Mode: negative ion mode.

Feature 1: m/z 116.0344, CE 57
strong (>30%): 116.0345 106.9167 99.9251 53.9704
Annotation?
Best ion formula, uncertain: C4H6NO3-. The spectrum may be mixed. It comes off at 1.8 min.

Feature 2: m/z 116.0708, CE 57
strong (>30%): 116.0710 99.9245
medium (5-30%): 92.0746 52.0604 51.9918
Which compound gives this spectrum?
Best ion formula, uncertain: C5H10NO2-. It comes off at 1.8 min.

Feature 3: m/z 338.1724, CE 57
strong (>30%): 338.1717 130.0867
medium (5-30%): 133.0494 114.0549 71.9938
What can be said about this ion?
Likely formula C16H25N3O5 ([M-H]-, ion C16H24N3O5-). A better scan would help confirm this. (p = 0.83). It comes off at 1.8 min.
Possible structures for C16H25N3O5 [M-H]- (probability): CCC(C)C(NC(=O)C1CCCN1C(=O)C1CCC(=O)N1)C(=O)O (in silico), p=0.06; CC(C)CC(NC(=O)C1CCCN1C(=O)C1CCC(=O)N1)C(=O)O (in silico), p=0.04; none of these, p=0.90
Peak formulas, by exact mass: 338.1717 = C16H24N3O5- (precursor); 133.0494 = C5H9O4-; 130.0867 = C6H12NO2-; 114.0549 = C5H8NO2-

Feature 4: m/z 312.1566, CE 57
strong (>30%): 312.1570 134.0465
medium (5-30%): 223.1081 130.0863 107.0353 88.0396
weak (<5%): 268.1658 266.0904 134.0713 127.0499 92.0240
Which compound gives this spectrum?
Likely formula C14H23N3O5 ([M-H]-, ion C14H22N3O5-). A better scan would help confirm this. (p = 0.88) The spectrum may be mixed. It comes off at 1.8 min.
Possible structures for C14H23N3O5 [M-H]- (probability): CCC(C)C(NC(=O)C1CCC(=O)N1)C(=O)NC(C)C(=O)O (in silico), p=0.09; CC(C)CC(NC(=O)C1CCC(=O)N1)C(=O)NC(C)C(=O)O (in silico), p=0.04; none of these, p=0.87
Peak formulas, by exact mass: 312.1570 = C14H22N3O5- (precursor); 223.1081 = C11H15N2O3- loss of C3H7NO2; 134.0465 = C4H8NO4-; 130.0863 = C6H12NO2-; 107.0353 = C3H7O4-; 88.0396 = C3H6NO2-

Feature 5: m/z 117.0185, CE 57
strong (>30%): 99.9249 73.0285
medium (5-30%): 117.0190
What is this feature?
Composition C4H5O4-; not identified further. It comes off at 1.9 min.

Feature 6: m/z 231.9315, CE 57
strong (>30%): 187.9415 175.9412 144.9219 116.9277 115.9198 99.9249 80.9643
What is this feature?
Likely inorganic or metal-containing ion. (p = 0.80). It comes off at 1.9 min.

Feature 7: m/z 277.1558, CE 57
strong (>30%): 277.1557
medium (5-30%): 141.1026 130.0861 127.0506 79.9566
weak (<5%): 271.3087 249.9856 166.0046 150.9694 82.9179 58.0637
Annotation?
Tentatively H-Phe-Leu-OH, CC(C)CC(NC(=O)C(N)Cc1ccccc1)C(=O)O or a related isomer (C15H22N2O3, [M-H]-). A better scan would help confirm this. (p = 0.61). It comes off at 1.9 min.
Possible structures for C15H22N2O3 [M-H]- (probability): H-Phe-Leu-OH, CC(C)CC(NC(=O)C(N)Cc1ccccc1)C(=O)O, p=0.26; Phenylalanylisoleucine, CCC(C)C(NC(=O)C(N)Cc1ccccc1)C(=O)O, p=0.18; none of these, p=0.56
Peak formulas, by exact mass: 277.1557 = C15H21N2O3- (precursor); 141.1026 = C7H13N2O-; 130.0861 = C6H12NO2-; 127.0506 = C5H7N2O2-

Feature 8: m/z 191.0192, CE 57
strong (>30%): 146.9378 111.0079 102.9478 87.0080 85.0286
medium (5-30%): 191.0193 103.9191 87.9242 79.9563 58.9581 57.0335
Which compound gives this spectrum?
Best structure, with high confidence: Citric acid, O=C(O)CC(O)(CC(=O)O)C(=O)O (C6H8O7, [M-H]-). (p = 0.93). It comes off at 1.9 min.
Possible structures for C6H8O7 [M-H]- (probability): Citric acid, O=C(O)CC(O)(CC(=O)O)C(=O)O, p=0.93; none of these, p=0.07
Peak formulas, by exact mass: 191.0193 = C6H7O7- (precursor); 111.0079 = C5H3O3- loss of CH4O4; 87.0080 = C3H3O3-; 85.0286 = C4H5O2-; 57.0335 = C3H5O-

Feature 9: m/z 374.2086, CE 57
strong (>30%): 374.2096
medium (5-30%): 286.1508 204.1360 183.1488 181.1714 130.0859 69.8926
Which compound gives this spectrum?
Best ion formula, uncertain: C20H28N3O4-. (p = 0.63). It comes off at 2.0 min.
Possible structures for C20H29N3O4 [M-H]- (probability): Phe-Pro-Ile, CCC(C)C(NC(=O)C1CCCN1C(=O)C(N)Cc1ccccc1)C(=O)O, p=0.46; none of these, p=0.54
Peak formulas, by exact mass: 374.2096 = C20H28N3O4- (precursor); 183.1488 = C10H19N2O-; 181.1714 = C11H21N2-; 130.0859 = C6H12NO2-

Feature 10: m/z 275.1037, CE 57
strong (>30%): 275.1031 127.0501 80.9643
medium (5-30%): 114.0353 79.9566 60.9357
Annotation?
Best ion formula, uncertain: C14H15N2O4-. (p = 0.54). It comes off at 2.0 min.
Peak formulas, by exact mass: 275.1031 = C14H15N2O4- (precursor); 127.0501 = C5H7N2O2-

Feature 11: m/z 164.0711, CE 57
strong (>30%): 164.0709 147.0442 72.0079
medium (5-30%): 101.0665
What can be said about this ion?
Likely formula C9H11NO2 ([M-H]-, ion C9H10NO2-). (p = 0.80). It comes off at 2.0 min.
Possible structures for C9H11NO2 [M-H]- (probability): Phenylalanine, NC(Cc1ccccc1)C(=O)O, p=0.30; none of these, p=0.70
Peak formulas, by exact mass: 164.0709 = C9H10NO2- (precursor); 147.0442 = C9H7O2- loss of NH3; 72.0079 = C2H2NO2- loss of C7H8

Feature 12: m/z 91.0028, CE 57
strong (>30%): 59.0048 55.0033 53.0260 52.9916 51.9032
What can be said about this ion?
Likely inorganic or metal-containing ion. A better scan would help confirm this. (p = 0.76). It comes off at 2.0 min.

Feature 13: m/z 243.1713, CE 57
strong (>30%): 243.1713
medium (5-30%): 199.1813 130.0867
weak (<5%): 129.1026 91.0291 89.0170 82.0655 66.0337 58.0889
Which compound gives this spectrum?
Likely formula C12H24N2O3 ([M-H]-, ion C12H23N2O3-). (p = 0.99). It comes off at 2.0 min.
Possible structures for C12H24N2O3 [M-H]- (probability): Leucylleucine, CC(C)CC(N)C(=O)NC(CC(C)C)C(=O)O, p=0.30; H-Leu-Ile-OH, CCC(C)C(NC(=O)C(N)CC(C)C)C(=O)O, p=0.13; H-Ile-Leu-OH, CCC(C)C(N)C(=O)NC(CC(C)C)C(=O)O, p=0.05; Isoleucylisoleucine, CCC(C)C(N)C(=O)NC(C(=O)O)C(C)CC, p=0.04; none of these, p=0.48
Peak formulas, by exact mass: 243.1713 = C12H23N2O3- (precursor); 199.1813 = C11H23N2O- loss of CO2; 130.0867 = C6H12NO2-; 129.1026 = C6H13N2O-; 91.0291 = C5H3N2-; 82.0655 = C5H8N-; 66.0337 = C4H4N-

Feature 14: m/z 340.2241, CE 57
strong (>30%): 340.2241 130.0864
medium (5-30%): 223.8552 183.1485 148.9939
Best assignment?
Best ion formula, uncertain: C17H30N3O4-. (p = 0.54). It comes off at 2.0 min.
Possible structures for C17H31N3O4 [M-H]- (probability): diprotin A, CCC(C)C(N)C(=O)N1CCCC1C(=O)NC(C(=O)O)C(C)CC, p=0.30; none of these, p=0.70
Peak formulas, by exact mass: 340.2241 = C17H30N3O4- (precursor); 183.1485 = C10H19N2O-; 130.0864 = C6H12NO2-

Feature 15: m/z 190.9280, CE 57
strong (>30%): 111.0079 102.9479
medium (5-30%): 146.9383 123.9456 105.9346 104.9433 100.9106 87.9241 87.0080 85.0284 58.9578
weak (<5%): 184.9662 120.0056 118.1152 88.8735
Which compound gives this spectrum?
Likely inorganic or metal-containing ion. (p = 0.80). It comes off at 2.0 min.

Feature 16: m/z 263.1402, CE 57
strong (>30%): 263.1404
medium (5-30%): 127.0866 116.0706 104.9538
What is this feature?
Best ion formula, uncertain: C14H19N2O3-. (p = 0.52). It comes off at 2.0 min.
Possible structures for C14H20N2O3 [M-H]- (probability): Phenylalanylvaline, CC(C)C(NC(=O)C(N)Cc1ccccc1)C(=O)O, p=0.12; none of these, p=0.88
Peak formulas, by exact mass: 263.1404 = C14H19N2O3- (precursor); 127.0866 = C6H11N2O-; 116.0706 = C5H10NO2-

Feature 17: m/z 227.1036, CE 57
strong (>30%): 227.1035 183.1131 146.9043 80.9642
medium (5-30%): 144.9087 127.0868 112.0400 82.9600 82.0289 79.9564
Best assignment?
Composition C10H15N2O4-; not identified further. Some main peaks are unassigned, so the spectrum may be mixed. It comes off at 2.1 min.

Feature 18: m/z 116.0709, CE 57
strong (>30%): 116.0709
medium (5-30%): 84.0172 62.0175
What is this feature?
Best ion formula, uncertain: C5H10NO2-. Possibly formed in the source. It comes off at 2.1 min.

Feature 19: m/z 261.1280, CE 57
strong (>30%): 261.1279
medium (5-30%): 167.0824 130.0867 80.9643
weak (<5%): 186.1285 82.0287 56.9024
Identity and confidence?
Best ion formula, uncertain: C11H21N2O3S-. (p = 0.64). It comes off at 2.1 min.
Possible structures for C11H22N2O3S [M-H]- (probability): methionylisoleucine, CCC(C)C(NC(=O)C(N)CCSC)C(=O)O, p=0.15; Met-Leu, CSCCC(N)C(=O)NC(CC(C)C)C(=O)O, p=0.07; none of these, p=0.78
Peak formulas, by exact mass: 261.1279 = C11H21N2O3S- (precursor); 167.0824 = C8H11N2O2- loss of C3H10OS; 130.0867 = C6H12NO2-; 82.0287 = C4H4NO-; 80.9643 = HO3S-

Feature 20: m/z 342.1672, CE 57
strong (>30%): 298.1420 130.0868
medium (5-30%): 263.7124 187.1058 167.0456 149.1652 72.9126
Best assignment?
Likely formula C15H25N3O6 ([M-H]-, ion C15H24N3O6-). It comes off at 2.1 min.

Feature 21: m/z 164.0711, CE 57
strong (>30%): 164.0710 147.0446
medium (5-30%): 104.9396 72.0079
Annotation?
Likely formula C9H11NO2 ([M-H]-, ion C9H10NO2-). (p = 0.82). It comes off at 2.1 min.
Possible structures for C9H11NO2 [M-H]- (probability): Phenylalanine, NC(Cc1ccccc1)C(=O)O, p=0.31; none of these, p=0.69
Peak formulas, by exact mass: 164.0710 = C9H10NO2- (precursor); 147.0446 = C9H7O2- loss of NH3; 72.0079 = C2H2NO2- loss of C7H8

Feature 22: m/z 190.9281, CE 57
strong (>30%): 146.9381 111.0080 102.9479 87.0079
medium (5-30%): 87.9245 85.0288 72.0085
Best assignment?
Likely inorganic or metal-containing ion. (p = 0.80). It comes off at 2.1 min.

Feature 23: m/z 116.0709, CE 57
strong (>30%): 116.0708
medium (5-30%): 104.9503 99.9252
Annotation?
Best ion formula, uncertain: C5H10NO2-. It comes off at 2.1 min.

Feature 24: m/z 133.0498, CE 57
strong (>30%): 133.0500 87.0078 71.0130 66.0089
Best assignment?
Composition C5H9O4-; not identified further. (p = 0.92). It comes off at 2.2 min.
Peak formulas, by exact mass: 133.0500 = C5H9O4- (precursor); 87.0078 = C3H3O3- loss of C2H6O; 71.0130 = C3H3O2- loss of C2H6O2

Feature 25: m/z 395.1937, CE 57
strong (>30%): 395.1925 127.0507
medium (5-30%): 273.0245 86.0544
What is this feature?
Composition C18H27N4O6-; not identified further. A better scan would help confirm this. It comes off at 2.2 min.

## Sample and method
Instrument: Thermo Q Exactive HF hybrid Orbitrap
Medium: Brain Heart Infusion
Dose: 20 µM
Run type: medium control
Material: bacterial growth medium
This injection: factor: Telmisartan; sample source: bacterial growth media
Data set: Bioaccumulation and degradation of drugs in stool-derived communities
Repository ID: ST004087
